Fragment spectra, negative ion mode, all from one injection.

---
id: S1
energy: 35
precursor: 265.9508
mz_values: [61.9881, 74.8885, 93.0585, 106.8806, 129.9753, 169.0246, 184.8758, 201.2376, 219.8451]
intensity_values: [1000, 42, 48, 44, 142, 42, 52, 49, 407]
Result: Likely salt cluster ion: C3H3NO9Na3-. Retention 7.5 min.

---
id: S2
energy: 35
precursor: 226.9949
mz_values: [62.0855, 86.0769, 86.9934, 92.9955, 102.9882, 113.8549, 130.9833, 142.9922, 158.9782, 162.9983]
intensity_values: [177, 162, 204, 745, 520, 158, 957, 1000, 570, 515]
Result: Best ion formula, uncertain: C5H2F7O2-. This spectrum alone may not be enough to confirm it. Much of the strong signal is not assigned to this ion. Retention 7.5 min.

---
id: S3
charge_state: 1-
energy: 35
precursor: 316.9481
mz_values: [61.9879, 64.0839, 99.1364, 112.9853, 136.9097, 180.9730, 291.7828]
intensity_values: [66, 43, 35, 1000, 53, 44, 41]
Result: Likely inorganic or metal-containing ion. Retention 7.4 min.

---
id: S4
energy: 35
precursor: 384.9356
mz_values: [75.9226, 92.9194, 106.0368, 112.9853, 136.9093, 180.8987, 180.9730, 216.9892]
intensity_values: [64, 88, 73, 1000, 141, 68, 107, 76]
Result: Likely salt cluster ion: C6O6F9Na2-. Retention 7.5 min.

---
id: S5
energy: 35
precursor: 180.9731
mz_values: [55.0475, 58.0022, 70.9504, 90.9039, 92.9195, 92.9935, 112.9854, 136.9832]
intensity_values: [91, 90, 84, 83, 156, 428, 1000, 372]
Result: Neutral losses: CO2 to 136.9832. [M-H+HCOONa]- of C2HF3O2, probably Trifluoroacetic acid, O=C(O)C(F)(F)F. This ion alone may not settle the call. Retention 7.5 min.

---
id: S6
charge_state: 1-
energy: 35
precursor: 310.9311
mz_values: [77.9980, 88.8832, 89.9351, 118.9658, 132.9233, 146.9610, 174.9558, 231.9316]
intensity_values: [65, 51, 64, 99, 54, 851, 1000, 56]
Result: Likely inorganic or metal-containing ion. Retention 7.5 min.

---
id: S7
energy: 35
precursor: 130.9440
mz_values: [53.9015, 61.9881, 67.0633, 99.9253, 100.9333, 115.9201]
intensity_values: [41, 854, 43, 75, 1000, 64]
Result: Likely inorganic or metal-containing ion. The spectrum may be mixed. Retention 7.5 min.

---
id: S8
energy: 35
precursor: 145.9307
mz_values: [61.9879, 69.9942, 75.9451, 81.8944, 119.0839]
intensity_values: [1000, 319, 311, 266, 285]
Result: Likely inorganic or metal-containing ion. Retention 7.5 min.

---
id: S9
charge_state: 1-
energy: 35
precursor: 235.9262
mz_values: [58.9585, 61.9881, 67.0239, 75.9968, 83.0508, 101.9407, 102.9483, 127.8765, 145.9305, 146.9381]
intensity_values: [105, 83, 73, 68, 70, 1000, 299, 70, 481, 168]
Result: Likely inorganic or metal-containing ion. Retention 7.5 min.

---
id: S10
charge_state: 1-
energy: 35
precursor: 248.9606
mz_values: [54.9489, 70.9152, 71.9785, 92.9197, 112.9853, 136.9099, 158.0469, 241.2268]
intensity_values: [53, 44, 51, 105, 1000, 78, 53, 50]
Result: Likely inorganic or metal-containing ion. This scan alone may not settle the call. Retention 7.5 min.

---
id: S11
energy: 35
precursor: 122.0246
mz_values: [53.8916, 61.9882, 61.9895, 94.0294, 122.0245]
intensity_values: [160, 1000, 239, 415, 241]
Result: Neutral losses: CO to 94.0294. Best ion formula, uncertain: C6H4NO2-. This scan alone may not settle the call. Much of the strong signal is not assigned to this ion. Retention 7.5 min.

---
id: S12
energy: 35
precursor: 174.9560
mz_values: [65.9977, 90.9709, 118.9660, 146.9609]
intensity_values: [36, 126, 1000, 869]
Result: Likely calcium adduct ion: CaC3H3O6-. Retention 7.4 min.

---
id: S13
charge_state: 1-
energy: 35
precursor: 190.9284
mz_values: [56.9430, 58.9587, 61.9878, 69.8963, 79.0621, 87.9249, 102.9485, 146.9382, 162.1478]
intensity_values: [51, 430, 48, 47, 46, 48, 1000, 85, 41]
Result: Likely inorganic or metal-containing ion. Retention 7.4 min.

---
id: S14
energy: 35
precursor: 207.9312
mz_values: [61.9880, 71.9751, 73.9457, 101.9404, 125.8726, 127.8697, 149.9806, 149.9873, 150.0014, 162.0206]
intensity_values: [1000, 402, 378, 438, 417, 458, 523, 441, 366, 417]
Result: Likely inorganic or metal-containing ion. The spectrum may be mixed. Retention 7.4 min.

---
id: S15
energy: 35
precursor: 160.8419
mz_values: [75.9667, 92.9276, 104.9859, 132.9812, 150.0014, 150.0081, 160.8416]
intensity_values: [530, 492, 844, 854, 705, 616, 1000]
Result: Likely inorganic or metal-containing ion. This scan alone may not settle the call. Retention 7.5 min.

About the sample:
Species: Vibrio cholerae
Instrument: Thermo Fusion Orbitrap
Run details: material: bacterial cells; method: rp neg; strain: N16961 background
Dataset: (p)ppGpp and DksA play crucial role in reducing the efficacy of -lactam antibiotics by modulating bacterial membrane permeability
